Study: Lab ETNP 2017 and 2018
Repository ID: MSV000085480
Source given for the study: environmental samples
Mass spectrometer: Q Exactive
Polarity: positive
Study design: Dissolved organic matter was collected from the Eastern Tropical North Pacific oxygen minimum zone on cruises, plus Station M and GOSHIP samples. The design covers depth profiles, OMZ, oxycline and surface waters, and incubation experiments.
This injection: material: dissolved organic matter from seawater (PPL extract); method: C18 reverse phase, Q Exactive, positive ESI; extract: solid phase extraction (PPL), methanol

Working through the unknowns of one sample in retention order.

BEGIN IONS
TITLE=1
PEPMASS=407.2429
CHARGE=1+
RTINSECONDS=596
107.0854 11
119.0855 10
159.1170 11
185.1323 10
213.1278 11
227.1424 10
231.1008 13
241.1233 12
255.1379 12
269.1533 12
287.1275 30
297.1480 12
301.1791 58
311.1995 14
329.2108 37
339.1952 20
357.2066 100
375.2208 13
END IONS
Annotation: Likely formula C23H34O6 ([M+H]+, ion C23H35O6+). (p = 0.88)

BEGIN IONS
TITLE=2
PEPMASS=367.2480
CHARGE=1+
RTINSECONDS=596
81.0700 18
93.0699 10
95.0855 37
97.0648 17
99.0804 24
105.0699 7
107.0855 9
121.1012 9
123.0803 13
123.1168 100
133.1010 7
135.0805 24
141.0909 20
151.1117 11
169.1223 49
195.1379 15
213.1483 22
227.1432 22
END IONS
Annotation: Likely formula C21H34O5 ([M+H]+, ion C21H35O5+). (p = 0.86)

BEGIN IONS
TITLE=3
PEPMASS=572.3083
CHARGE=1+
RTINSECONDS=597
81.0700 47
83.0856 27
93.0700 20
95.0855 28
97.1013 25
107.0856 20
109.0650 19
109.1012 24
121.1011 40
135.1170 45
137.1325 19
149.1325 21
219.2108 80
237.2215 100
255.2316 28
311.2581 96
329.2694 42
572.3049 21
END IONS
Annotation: Probably SQMG 16:1, C25H46O11S, as [M+NH4]+. (p = 0.76)

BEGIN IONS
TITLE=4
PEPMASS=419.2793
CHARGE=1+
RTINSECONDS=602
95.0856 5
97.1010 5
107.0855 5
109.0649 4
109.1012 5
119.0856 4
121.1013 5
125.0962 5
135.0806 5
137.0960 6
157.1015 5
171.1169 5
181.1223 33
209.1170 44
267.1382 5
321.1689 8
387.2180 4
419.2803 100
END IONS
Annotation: Tentatively smenopyrone, CCc1oc(C(C)C(O)C(C)C2=C(C)C(=O)C(C)C(C(C)CC)O2)c(C)c(=O)c1C or a related isomer (C25H38O5, [M+H]+). (p = 0.53).
Structure candidates for C25H38O5 [M+H]+, most likely first: smenopyrone, CCc1oc(C(C)C(O)C(C)C2=C(C)C(=O)C(C)C(C(C)CC)O2)c(C)c(=O)c1C, p=17%; something else, p=83%

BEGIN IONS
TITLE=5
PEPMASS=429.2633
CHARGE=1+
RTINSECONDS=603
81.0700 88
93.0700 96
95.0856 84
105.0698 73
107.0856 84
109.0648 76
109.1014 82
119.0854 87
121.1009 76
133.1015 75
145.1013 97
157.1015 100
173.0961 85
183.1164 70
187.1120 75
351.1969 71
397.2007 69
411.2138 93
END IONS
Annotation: The ion is C26H37O5+. A better scan would help confirm this. (p = 0.97)

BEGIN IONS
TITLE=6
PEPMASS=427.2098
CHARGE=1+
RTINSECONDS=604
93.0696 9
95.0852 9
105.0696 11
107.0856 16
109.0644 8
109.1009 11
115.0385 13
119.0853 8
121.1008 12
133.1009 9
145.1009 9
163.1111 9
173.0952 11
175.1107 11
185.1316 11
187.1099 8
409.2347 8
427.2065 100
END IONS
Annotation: Fragments with one fitting formula: 121.1008 C9H13+, 115.0385 C5H7O3+, 109.1009 C8H13+, 107.0856 C8H11+, 105.0696 C8H9+. No confident formula. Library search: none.

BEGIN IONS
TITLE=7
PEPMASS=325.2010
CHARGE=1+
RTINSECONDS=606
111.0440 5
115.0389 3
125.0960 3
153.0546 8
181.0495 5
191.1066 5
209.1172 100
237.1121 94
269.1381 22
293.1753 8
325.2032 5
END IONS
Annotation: Mass differences fit C4H8 to 269.1381. Likely formula C18H28O5 ([M+H]+, ion C18H29O5+). (p = 0.84)

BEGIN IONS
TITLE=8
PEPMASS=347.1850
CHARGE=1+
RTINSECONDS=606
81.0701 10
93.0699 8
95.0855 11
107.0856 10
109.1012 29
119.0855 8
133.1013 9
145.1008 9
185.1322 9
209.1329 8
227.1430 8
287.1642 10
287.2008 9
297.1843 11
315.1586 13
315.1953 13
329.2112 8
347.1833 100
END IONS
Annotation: Mass differences fit CH4O to 315.1586, C2H4O2 to 287.1642, C6H10O5 to 185.1322. The ion is C20H27O5+. A better scan would help confirm this. (p = 0.94)

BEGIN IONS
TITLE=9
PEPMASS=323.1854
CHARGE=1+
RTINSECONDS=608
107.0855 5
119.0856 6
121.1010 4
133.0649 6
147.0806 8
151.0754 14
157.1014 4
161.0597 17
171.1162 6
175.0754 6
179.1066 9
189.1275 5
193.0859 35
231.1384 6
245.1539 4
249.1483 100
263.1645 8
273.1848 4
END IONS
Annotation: Likely formula C18H26O5 ([M+H]+, ion C18H27O5+). (p = 0.85)

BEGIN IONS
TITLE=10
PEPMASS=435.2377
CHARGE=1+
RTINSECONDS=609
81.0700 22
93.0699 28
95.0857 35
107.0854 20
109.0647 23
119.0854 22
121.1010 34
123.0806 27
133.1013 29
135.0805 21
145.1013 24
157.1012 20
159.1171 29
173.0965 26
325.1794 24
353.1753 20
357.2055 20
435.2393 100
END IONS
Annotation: Best ion formula, uncertain: C24H35O7+. (p = 0.55)

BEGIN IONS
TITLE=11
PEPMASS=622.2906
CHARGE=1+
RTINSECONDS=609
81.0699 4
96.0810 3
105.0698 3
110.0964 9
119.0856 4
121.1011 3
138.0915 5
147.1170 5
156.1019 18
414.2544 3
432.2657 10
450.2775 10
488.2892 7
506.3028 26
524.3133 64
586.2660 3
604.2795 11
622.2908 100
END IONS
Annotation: Mass differences fit H2O to 604.2795, H3PO4 to 524.3133. Fragments with one fitting formula: 156.1019 C8H14NO2+, 147.1170 C11H15+, 138.0915 C8H12NO+, 110.0964 C7H12N+, 81.0699 C6H9+. No confident formula. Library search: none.

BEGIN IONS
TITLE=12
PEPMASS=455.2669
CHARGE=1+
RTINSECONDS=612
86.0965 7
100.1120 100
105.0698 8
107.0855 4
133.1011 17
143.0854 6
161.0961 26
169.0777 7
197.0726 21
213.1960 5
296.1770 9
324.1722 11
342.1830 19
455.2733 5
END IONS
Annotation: Fragments with one fitting formula: 143.0854 C11H11+, 133.1011 C10H13+, 105.0698 C8H9+, 100.1120 C6H14N+, 86.0965 C5H12N+. No confident formula. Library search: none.

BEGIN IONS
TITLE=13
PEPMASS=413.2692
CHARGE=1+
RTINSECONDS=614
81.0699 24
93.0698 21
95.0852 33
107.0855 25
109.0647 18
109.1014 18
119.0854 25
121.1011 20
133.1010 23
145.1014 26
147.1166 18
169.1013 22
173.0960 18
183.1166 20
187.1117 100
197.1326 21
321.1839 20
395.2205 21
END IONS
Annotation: Best ion formula, uncertain: C26H37O4+. (p = 0.56)

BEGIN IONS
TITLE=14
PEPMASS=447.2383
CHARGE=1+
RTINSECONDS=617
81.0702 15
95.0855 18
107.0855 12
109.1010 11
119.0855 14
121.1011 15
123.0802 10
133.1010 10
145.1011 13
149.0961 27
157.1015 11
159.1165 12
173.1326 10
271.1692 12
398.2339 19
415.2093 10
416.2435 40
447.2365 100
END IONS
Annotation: Best ion formula, uncertain: C25H35O7+. (p = 0.86)

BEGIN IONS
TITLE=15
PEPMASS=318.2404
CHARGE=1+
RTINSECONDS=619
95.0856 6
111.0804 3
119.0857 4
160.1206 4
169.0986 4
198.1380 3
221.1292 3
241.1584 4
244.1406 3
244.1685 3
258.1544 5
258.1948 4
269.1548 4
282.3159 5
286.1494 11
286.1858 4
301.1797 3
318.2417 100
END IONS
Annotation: The ion is C18H33NNaO2+. This ion alone may not settle the call.

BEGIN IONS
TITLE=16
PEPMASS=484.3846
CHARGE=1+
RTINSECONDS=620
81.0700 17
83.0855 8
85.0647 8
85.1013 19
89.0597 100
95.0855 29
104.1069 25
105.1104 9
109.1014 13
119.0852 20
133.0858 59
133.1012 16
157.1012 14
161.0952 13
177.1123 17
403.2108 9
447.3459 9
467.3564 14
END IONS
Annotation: Mass differences fit NH3 to 467.3564. The ion is C24H54NO8+. Likely class: Organooxygen compounds. A better scan would help confirm this. (p = 0.98)

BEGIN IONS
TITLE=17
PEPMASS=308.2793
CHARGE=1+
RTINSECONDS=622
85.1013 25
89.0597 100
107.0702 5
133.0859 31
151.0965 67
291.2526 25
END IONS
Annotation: Mass differences fit NH3 to 291.2526. Tentatively 2-[2-(2-decoxyethoxy)ethoxy]ethanol, CCCCCCCCCCOCCOCCOCCO or a related isomer (C16H34O4, [M+NH4]+). Likely class: Organooxygen compounds. (p = 0.56).
Structure candidates for C16H34O4 [M+NH4]+, most likely first: 2-[2-(2-decoxyethoxy)ethoxy]ethanol, CCCCCCCCCCOCCOCCOCCO, p=56%; 2-[2-[2-(8-methylnonoxy)ethoxy]ethoxy]ethanol, CC(C)CCCCCCCOCCOCCOCCO, p=11%; something else, p=33%

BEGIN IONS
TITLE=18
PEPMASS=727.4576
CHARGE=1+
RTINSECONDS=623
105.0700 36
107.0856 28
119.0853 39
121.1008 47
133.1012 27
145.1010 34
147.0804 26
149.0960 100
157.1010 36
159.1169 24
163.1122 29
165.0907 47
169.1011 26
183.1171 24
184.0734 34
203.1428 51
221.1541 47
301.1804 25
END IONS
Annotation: Fragments with one fitting formula: 157.1010 C12H13+, 149.0960 C10H13O+, 121.1008 C9H13+, 119.0853 C9H11+, 105.0700 C8H9+. Ranked ion formulas (unconfirmed): C46H63O7+ (score 0.51, explains 100%). The first would be C46H62O7 as [M+H]+. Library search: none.

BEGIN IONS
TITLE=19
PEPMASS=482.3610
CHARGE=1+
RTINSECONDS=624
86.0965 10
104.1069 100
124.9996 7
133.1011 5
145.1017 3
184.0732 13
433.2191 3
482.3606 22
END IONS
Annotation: Probably LPC O-16:0, C24H52NO6P, as [M+H]+. (p = 0.81)

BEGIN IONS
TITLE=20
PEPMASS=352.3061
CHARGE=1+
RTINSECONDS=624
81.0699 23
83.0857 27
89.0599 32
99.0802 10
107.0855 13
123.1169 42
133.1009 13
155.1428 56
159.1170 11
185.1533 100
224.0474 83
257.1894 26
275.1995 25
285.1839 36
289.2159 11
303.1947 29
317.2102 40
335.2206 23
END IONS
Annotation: Likely formula C18H38O5 ([M+NH4]+, ion C18H42NO5+). Likely class: Organooxygen compounds. A better scan would help confirm this. (p = 0.92).
Structure candidates for C18H38O5 [M+NH4]+, most likely first: 2-[2-[2-(2-decoxyethoxy)ethoxy]ethoxy]ethanol, CCCCCCCCCCOCCOCCOCCOCCO, p=33%; 2-[2-[2-[2-(8-methylnonoxy)ethoxy]ethoxy]ethoxy]ethanol, CC(C)CCCCCCCOCCOCCOCCOCCO, p=4%; something else, p=63%

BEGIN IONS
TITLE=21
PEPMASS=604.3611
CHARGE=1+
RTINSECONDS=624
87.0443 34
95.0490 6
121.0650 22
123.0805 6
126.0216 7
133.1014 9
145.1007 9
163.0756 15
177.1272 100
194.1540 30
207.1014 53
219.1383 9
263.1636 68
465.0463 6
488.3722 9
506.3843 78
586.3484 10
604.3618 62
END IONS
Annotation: Mass differences fit H3PO4 to 506.3843. Fragments with one fitting formula: 145.1007 C11H13+, 133.1014 C10H13+, 121.0650 C8H9O+, 95.0490 C6H7O+, 87.0443 C4H7O2+. Ranked ion formulas (unconfirmed): C30H55NO9P+ (score 0.89, explains 92%). The first would be C30H54NO9P as [M+H]+. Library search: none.

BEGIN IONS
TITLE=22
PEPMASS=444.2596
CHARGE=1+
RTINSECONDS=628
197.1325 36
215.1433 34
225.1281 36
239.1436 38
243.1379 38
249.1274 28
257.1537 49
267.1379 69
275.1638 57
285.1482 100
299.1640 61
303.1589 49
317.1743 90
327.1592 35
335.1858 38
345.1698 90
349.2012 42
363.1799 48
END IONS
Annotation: Likely formula C22H34O8 ([M+NH4]+, ion C22H38NO8+). (p = 0.98)

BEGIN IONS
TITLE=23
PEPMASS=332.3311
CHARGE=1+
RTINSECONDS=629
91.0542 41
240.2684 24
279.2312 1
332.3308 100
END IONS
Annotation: Tentatively Benzyl-dimethyl-tetradecylammonium, CCCCCCCCCCCCCC[N+](C)(C)Cc1ccccc1 or a related isomer (C23H42N, [M]+). Likely class: Benzene and substituted derivatives. (p = 0.64).
Structure candidates for C23H42N [M]+, most likely first: Benzyl-dimethyl-tetradecylammonium, CCCCCCCCCCCCCC[N+](C)(C)Cc1ccccc1, p=32%; something else, p=68%

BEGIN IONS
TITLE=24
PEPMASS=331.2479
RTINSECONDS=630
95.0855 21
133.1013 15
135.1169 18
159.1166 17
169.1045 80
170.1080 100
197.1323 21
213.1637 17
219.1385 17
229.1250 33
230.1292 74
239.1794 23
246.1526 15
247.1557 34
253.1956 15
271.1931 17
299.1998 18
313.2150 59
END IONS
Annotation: The ion is C18H35O5+. A better scan would help confirm this. Some main peaks are unassigned, so the spectrum may be mixed.

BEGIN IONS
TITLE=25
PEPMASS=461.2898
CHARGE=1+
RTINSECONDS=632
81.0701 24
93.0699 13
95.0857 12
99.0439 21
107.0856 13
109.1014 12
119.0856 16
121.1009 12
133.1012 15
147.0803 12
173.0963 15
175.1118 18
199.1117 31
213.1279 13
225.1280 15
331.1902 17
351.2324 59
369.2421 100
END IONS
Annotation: Likely formula C27H40O6 ([M+H]+, ion C27H41O6+). (p = 0.86)
